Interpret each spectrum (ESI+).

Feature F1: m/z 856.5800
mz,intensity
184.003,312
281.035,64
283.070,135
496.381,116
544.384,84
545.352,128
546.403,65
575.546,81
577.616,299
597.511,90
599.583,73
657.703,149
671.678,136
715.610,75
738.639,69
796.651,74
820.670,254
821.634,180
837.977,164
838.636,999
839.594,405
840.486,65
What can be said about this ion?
Tentative composition C50H83NO8P+. A better scan would help confirm this. Some main peaks are unassigned, so the spectrum may be mixed. RT = 1558 s

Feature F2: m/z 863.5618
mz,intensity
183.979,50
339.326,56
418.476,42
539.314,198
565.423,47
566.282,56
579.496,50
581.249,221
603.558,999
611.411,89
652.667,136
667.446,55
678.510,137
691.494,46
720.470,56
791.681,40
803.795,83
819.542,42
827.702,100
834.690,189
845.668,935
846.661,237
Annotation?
Tentative composition C45H84O13P+. A better scan would help confirm this. Some main peaks are unassigned, so the spectrum may be mixed. RT = 1565 s

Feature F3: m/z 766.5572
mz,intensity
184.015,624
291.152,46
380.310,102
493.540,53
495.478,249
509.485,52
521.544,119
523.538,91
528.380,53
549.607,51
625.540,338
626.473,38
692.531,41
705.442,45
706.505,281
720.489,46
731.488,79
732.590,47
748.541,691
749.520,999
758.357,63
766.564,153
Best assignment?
Tentative composition C40H81NO10P+. A better scan would help confirm this. RT = 1590 s

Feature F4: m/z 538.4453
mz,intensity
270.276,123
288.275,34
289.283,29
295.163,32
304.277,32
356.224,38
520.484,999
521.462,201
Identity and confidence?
Tentative composition C32H60NO5+. A better scan would help confirm this. Some main peaks are unassigned, so the spectrum may be mixed. RT = 1540 s

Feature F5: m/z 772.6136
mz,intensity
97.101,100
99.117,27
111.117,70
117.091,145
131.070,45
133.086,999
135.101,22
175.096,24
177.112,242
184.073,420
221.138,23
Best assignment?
Small ions: 117.091 C6H13O2+, 111.117 C8H15+, 97.101 C7H13+. RT = 1541 s

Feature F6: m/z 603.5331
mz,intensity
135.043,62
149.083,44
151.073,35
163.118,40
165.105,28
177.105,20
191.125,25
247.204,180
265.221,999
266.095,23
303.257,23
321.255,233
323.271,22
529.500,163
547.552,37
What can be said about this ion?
Tentative composition C39H71O4+. A better scan would help confirm this. RT = 1573 s

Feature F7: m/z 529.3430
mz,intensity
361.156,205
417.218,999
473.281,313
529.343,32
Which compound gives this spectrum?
Tentative composition C32H50O4P+. Confidence 0.52. RT = 1577 s.
Peak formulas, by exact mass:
- 361.156: C20H26O4P+
- 417.218: C24H34O4P+
- 473.281: C28H42O4P+
- 529.343: C32H50O4P+ precursor

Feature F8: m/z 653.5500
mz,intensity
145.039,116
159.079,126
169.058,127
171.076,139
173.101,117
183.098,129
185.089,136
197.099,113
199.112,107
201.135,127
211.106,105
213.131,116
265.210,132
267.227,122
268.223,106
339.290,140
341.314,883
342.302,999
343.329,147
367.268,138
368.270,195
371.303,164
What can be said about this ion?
The ion is C43H73O4+. A better scan would help confirm this. Some main peaks are unassigned, so the spectrum may be mixed. RT = 1565 s

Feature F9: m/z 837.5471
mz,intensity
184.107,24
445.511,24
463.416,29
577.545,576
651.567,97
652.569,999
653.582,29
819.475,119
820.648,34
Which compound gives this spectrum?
Tentative composition C43H82O13P+. This ion alone may not settle the call. RT = 1553 s

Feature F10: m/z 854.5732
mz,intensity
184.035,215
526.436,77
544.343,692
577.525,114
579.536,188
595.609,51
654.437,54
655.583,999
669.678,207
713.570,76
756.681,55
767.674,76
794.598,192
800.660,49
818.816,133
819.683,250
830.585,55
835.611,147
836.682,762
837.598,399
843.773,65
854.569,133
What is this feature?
Tentative composition C43H85NO13P+. RT = 1550 s

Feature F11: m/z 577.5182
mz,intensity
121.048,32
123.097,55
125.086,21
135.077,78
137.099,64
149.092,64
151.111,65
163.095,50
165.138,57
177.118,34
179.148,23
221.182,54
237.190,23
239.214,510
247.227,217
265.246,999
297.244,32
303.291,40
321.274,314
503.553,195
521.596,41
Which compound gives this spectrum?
The ion is C37H69O4+. A better scan would help confirm this. Some main peaks are unassigned, so the spectrum may be mixed. RT = 1553 s

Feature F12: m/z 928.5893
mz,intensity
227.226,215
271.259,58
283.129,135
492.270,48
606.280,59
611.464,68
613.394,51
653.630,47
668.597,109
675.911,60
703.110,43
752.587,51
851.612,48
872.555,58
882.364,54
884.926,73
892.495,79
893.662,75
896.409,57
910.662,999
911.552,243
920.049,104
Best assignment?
Tentative composition C49H87NO13P+. A better scan would help confirm this. RT = 1561 s

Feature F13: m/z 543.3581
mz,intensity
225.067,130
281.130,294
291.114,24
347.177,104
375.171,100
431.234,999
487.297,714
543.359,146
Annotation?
Likely formula C33H51O4P ([M+H]+, ion C33H52O4P+). Confidence 0.89. RT = 1580 s.
Peak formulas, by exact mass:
- 225.067: C11H14O3P+
- 281.130: C15H22O3P+
- 347.177: C20H28O3P+
- 375.171: C21H28O4P+
- 431.234: C25H36O4P+
- 487.297: C29H44O4P+
- 543.359: C33H52O4P+ precursor

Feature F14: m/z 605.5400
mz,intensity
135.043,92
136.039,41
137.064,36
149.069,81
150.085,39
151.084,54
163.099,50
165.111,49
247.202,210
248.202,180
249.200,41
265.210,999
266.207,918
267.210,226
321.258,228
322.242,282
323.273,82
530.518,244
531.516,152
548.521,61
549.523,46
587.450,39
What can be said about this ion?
Tentative composition C39H71O4+. What was isolated is the M+2 isotope of that ion. RT = 1569 s

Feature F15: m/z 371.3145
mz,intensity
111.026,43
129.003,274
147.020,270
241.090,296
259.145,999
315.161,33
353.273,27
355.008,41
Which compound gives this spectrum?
The ion is C22H43O4+. A better scan would help confirm this. Some main peaks are unassigned, so the spectrum may be mixed. RT = 1578 s

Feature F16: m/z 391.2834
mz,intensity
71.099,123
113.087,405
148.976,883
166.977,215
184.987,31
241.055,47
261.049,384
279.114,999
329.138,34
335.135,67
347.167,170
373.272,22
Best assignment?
Tentative composition C24H39O4+. A better scan would help confirm this. Some main peaks are unassigned, so the spectrum may be mixed. RT = 1549 s

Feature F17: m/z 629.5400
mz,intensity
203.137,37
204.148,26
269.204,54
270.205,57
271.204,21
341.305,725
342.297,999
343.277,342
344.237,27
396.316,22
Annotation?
Tentative composition C41H71O4+. What was isolated is the M+2 isotope of that ion. RT = 1579 s

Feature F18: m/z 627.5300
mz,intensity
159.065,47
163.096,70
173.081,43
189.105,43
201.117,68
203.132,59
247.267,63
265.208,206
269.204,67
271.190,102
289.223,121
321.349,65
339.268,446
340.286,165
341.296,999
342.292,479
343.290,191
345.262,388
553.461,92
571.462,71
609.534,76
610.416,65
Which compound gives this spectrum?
Tentative composition C41H71O4+. A better scan would help confirm this. Some main peaks are unassigned, so the spectrum may be mixed. RT = 1537 s

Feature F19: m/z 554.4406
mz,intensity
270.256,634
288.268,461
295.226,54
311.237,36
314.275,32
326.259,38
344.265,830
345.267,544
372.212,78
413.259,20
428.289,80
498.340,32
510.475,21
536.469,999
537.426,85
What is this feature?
Tentative composition C32H60NO6+. A better scan would help confirm this. RT = 1555 s

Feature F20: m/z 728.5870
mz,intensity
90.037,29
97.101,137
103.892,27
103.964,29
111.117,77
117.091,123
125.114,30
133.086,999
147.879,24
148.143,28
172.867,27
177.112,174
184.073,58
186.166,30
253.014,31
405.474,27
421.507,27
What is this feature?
Tentatively CCCCCCCCCCCCCCCCCCOCCOCCOCCOCCOCCOCCOCCOCCOCCOCCO or a related isomer (C38H78O11, [M+NH4]+). Likely class: Organooxygen compounds. Confidence 0.61. RT = 1563 s.
Peak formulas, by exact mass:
- 97.101: C7H13+
- 111.117: C8H15+
- 117.091: C6H13O2+
Chance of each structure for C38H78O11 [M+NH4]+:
- CCCCCCCCCCCCCCCCCCOCCOCCOCCOCCOCCOCCOCCOCCOCCOCCO (61%)
- not listed (39%)

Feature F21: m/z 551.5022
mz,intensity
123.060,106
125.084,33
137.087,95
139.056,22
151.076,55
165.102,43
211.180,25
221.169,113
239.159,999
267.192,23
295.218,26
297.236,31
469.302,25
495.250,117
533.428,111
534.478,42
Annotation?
The ion is C35H67O4+. A better scan would help confirm this. RT = 1551 s

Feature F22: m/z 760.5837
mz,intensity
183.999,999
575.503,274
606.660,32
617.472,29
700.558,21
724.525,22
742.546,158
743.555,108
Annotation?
Tentative composition C42H83NO8P+. A better scan would help confirm this. Confidence 0.87. RT = 1576 s.
Peak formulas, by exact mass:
- 183.999: C3H7NO6P+
- 575.503: C37H67O4+
- 742.546: C42H79O8P+•
- 743.555: C42H80O8P+

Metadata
Organism: Homo sapiens
MS platform: LTQ Orbitrap Velos
Preparation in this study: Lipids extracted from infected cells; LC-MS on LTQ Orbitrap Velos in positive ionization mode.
Time: 48 h post-infection
Material: cells
Treatment: icSARS-CoV delta ORF6 mutant infection
Strain: 2B4
Dose: MOI 5
Method: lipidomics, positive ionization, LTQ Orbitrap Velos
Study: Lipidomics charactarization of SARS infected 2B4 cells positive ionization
